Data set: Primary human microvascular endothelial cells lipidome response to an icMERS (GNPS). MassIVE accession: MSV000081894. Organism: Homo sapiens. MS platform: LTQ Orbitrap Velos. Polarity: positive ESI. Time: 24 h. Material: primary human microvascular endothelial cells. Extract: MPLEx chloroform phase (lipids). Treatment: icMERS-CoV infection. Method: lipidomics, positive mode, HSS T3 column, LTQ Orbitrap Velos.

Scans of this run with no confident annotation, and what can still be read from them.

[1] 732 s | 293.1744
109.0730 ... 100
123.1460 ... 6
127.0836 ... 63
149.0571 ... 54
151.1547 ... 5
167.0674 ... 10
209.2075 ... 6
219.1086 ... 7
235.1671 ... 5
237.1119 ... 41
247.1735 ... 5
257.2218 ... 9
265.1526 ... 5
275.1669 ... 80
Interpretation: The ion is C17H25O4+. This scan alone may not settle the call. Much of the strong signal is not assigned to this ion.

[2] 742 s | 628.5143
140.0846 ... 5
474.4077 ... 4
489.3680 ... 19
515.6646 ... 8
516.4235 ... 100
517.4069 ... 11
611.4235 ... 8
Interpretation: Ranked ion formulas (unconfirmed): C36H70NO7+, score 0.17.

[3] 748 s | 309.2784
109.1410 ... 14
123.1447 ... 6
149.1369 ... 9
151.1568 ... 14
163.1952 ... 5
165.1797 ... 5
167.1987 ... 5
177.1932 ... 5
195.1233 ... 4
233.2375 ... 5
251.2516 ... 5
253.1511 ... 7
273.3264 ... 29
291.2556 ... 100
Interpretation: Tentative composition C20H37O2+. Much of the strong signal is not assigned to this ion.

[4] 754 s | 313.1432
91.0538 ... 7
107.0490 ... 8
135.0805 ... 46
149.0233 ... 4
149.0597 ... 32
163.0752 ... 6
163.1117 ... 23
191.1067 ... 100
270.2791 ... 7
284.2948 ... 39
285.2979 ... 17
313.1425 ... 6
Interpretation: Ion C19H21O4+, likely [M+H]+ of C19H20O4; structure open. (p = 0.86).
Peak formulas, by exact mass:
  91.0538 C7H7+
  107.0490 C7H7O+
  135.0805 C9H11O+
  149.0233 C8H5O3+
  149.0597 C9H9O2+
  163.0752 C10H11O2+
  163.1117 C11H15O+
  191.1067 C12H15O2+
  313.1425 precursor

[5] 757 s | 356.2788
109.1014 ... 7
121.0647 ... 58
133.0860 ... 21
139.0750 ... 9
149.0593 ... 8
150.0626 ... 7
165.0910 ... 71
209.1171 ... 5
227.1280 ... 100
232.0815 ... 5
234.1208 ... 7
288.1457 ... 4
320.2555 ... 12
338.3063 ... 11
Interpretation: [M+NH4]+ of C20H34O4; best candidate, uncertain: CC(C)(C)CC(C)(C)c1ccc(OCCOCCOCCO)cc1. (p = 0.50).
Chance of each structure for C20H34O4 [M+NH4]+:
  50% CC(C)(C)CC(C)(C)c1ccc(OCCOCCOCCO)cc1
  6% CCCCCC(C)(C)c1ccc(OCCOCCOCCO)cc1
  44% not listed
Peak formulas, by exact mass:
  109.1014 C8H13+
  121.0647 C8H9O+
  139.0750 C8H11O2+
  149.0593 C9H9O2+
  165.0910 C10H13O2+
  227.1280 C12H19O4+

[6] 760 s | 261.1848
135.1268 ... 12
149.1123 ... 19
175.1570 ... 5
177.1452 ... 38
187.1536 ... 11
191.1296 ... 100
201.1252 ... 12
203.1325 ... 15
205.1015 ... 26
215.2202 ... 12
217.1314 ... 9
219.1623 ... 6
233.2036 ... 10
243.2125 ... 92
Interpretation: Tentative composition C17H25O2+. This scan alone may not settle the call. Much of the strong signal is not assigned to this ion.

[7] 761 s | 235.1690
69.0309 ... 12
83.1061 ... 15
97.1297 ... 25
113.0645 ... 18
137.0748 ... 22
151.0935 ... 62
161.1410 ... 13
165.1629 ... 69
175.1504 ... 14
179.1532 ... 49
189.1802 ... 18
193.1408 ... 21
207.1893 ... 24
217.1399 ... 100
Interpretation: Tentative composition C15H23O2+. Much of the strong signal is not assigned to this ion.

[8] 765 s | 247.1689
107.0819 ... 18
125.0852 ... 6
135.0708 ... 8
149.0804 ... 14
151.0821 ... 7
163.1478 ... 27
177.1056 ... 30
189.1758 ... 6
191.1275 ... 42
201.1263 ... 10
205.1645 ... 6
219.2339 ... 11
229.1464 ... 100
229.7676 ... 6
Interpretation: The ion is C16H23O2+. This scan alone may not settle the call. Much of the strong signal is not assigned to this ion.

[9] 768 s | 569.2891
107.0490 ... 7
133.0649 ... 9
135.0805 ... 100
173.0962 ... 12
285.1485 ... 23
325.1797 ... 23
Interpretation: Tentatively CC(C)(c1ccc(O)cc1)c1ccc(OCC(O)COc2ccc(C(C)(C)c3ccc(OCC4CO4)cc3)cc2)cc1 or a related isomer (C36H40O6, [M+H]+). Likely class: Benzene and substituted derivatives. (p = 0.51).
Chance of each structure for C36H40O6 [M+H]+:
  30% CC1(C)c2ccc(cc2)OCC(O)COc2ccc(cc2)C(C)(C)c2ccc(cc2)OCC(O)COc2ccc1cc2
  25% CC(C)(c1ccc(O)cc1)c1ccc(OCC(O)COc2ccc(C(C)(C)c3ccc(OCC4CO4)cc3)cc2)cc1
  45% not listed
Peak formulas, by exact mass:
  107.0490 C7H7O+
  133.0649 C9H9O+
  135.0805 C9H11O+
  173.0962 C12H13O+
  285.1485 C18H21O3+
  325.1797 C21H25O3+

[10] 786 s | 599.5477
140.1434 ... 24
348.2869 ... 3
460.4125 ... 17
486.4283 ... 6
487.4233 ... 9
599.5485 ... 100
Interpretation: Ion C35H67N8+, likely [M+H]+ of C35H66N8; structure open. (p = 0.88).
Chance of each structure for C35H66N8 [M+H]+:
  25% CC(C)(C)CC(C)(C)Nc1nc2nc(n1)N(C1CC(C)(C)NC(C)(C)C1)CCCCCCN2C1CC(C)(C)NC(C)(C)C1
  6% Cc1nc(NC2CCCCC2)nc(N(CCCCCCN(C)C2CC(C)(C)NC(C)(C)C2)C2CC(C)(C)NC(C)(C)C2)n1
  69% not listed
Peak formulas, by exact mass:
  140.1434 C9H18N+
  348.2869 C18H34N7+
  460.4125 C26H50N7+
  486.4283 C28H52N7+
  487.4233 C27H51N8+
  599.5485 precursor

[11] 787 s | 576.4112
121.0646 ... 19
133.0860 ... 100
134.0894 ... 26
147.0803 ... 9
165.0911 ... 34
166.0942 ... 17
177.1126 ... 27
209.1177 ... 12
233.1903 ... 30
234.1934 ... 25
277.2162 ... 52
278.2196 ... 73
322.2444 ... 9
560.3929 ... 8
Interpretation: Tentatively Anapoe-X-114, CC(C)(C)CC(C)(C)c1ccc(OCCOCCOCCOCCOCCOCCOCCOCCO)cc1 or a related isomer (C30H54O9, [M+NH4]+). (p = 0.52).
Chance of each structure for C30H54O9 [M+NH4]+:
  47% Anapoe-X-114, CC(C)(C)CC(C)(C)c1ccc(OCCOCCOCCOCCOCCOCCOCCOCCO)cc1
  8% CCCCCCCCc1ccc(OCCOCCOCCOCCOCCOCCOCCOCCO)cc1
  45% not listed
Peak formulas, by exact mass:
  121.0646 C8H9O+
  133.0860 C6H13O3+
  147.0803 C10H11O+
  165.0911 C10H13O2+
  177.1126 C8H17O4+
  209.1177 C12H17O3+
  233.1903 C16H25O+
  277.2162 C18H29O2+

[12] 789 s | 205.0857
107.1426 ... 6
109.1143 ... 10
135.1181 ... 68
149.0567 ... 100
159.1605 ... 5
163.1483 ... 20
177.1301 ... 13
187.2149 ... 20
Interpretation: Tentative composition C12H13O3+. This scan alone may not settle the call. Much of the strong signal is not assigned to this ion.

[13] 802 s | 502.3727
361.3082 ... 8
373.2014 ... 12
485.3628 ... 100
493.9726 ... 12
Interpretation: The ion is C27H52NO7+. This scan alone may not settle the call. Much of the strong signal is not assigned to this ion.

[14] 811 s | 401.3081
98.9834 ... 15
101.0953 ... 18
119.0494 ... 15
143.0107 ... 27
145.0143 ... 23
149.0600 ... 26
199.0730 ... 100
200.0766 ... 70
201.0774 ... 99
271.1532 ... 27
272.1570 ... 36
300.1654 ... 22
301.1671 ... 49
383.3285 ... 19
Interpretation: No confident match or formula.

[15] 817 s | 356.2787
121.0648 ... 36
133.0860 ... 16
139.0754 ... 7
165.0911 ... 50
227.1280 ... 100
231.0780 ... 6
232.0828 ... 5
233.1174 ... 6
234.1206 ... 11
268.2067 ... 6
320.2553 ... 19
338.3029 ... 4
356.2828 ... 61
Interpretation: Ranked ion formulas (unconfirmed): C20H38NO4+, score 0.63. If C20H38NO4+: fragments: 268.2067 C19H26N+, 227.1280 C12H19O4+, 165.0911 C10H13O2+, 139.0754 C8H11O2+, 121.0648 C8H9O+.

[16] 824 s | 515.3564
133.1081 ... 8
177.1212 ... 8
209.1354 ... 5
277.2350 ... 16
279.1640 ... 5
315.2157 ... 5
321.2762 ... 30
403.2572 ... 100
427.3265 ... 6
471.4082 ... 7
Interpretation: The ion is C28H51O8+. This scan alone may not settle the call. Much of the strong signal is not assigned to this ion.

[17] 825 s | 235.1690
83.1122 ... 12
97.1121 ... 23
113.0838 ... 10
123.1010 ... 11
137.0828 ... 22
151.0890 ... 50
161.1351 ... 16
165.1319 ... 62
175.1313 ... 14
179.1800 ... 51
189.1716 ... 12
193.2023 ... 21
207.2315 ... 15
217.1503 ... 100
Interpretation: Tentative composition C15H23O2+. Much of the strong signal is not assigned to this ion.

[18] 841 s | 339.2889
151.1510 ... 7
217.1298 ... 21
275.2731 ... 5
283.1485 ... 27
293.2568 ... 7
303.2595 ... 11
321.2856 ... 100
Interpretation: The ion is C21H39O3+. This scan alone may not settle the call. Much of the strong signal is not assigned to this ion.

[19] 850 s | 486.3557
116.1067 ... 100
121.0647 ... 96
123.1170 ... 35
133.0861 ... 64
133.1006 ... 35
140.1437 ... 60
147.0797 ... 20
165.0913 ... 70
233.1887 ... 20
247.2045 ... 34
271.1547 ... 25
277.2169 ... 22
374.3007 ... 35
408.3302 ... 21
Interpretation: Low-mass fragments fit 165.0913 C10H13O2+, 140.1437 C9H18N+, 133.1006 C10H13+, 133.0861 C6H13O3+, 123.1170 C9H15+, 121.0647 C8H9O+. Commonly read as 133.0861 (polyethylene glycol unit), though other structures fit.

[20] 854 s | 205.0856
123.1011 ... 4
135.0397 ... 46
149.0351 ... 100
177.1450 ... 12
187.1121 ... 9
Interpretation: Tentative composition C12H13O3+. This scan alone may not settle the call. Much of the strong signal is not assigned to this ion.

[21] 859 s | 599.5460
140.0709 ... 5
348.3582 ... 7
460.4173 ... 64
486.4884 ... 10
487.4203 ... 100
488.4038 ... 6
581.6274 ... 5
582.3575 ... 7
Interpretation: The ion is C35H67N8+. This scan alone may not settle the call.

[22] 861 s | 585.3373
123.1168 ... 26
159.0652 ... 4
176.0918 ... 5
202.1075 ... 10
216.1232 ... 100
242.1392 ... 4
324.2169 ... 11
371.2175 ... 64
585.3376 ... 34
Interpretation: Ranked ion formulas (unconfirmed): C29H49N2O10+, score 0.52. If C29H49N2O10+: main product ions: 371.2175 C18H31N2O6+, 324.2169 C18H30NO4+, 242.1392 C12H20NO4+, 216.1232 C10H18NO4+, 202.1075 C9H16NO4+, 176.0918 C7H14NO4+, 159.0652 C7H11O4+, 123.1168 C9H15+.

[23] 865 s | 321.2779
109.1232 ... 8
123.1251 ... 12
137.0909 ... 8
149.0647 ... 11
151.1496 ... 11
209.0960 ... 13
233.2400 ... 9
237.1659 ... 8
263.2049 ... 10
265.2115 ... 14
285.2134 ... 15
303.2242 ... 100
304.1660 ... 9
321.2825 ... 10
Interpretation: The ion is C21H37O2+. This scan alone may not settle the call. Much of the strong signal is not assigned to this ion.

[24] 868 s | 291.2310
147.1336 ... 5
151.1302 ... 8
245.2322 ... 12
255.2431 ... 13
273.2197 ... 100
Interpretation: Ion C19H31O2+, likely [M+H]+ of C19H30O2; structure open.

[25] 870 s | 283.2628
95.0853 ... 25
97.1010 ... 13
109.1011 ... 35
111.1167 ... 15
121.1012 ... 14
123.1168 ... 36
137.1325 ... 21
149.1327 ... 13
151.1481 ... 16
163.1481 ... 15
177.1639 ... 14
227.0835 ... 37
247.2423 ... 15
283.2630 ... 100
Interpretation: Ion C18H35O2+, likely [M+H]+ of C18H34O2; structure open. (p = 0.89).
Peak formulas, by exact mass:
  95.0853 C7H11+
  97.1010 C7H13+
  109.1011 C8H13+
  111.1167 C8H15+
  121.1012 C9H13+
  123.1168 C9H15+
  137.1325 C10H17+
  149.1327 C11H17+
  151.1481 C11H19+
  247.2423 C18H31+ (2 H2O lost)
  283.2630 precursor

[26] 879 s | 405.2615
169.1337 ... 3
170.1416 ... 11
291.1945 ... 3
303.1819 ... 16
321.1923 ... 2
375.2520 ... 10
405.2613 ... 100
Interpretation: The ion is C22H38NaO5+. Another ion of the same compound would help confirm this.

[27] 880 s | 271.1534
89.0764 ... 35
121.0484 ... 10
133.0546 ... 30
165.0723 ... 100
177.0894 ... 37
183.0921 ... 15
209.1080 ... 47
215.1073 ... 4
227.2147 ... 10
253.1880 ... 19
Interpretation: The ion is C14H23O5+. This scan alone may not settle the call. Much of the strong signal is not assigned to this ion.

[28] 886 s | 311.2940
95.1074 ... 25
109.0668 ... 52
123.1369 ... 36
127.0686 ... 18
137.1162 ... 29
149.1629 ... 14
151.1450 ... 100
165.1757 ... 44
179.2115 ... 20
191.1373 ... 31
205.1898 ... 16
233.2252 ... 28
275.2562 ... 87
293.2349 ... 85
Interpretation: Tentative composition C20H39O2+. Much of the strong signal is not assigned to this ion.

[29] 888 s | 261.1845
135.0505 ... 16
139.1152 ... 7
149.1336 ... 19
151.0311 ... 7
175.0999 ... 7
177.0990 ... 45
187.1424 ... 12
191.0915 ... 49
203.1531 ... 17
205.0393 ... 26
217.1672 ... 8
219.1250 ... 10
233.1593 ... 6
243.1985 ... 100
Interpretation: The ion is C17H25O2+. This scan alone may not settle the call. Much of the strong signal is not assigned to this ion.
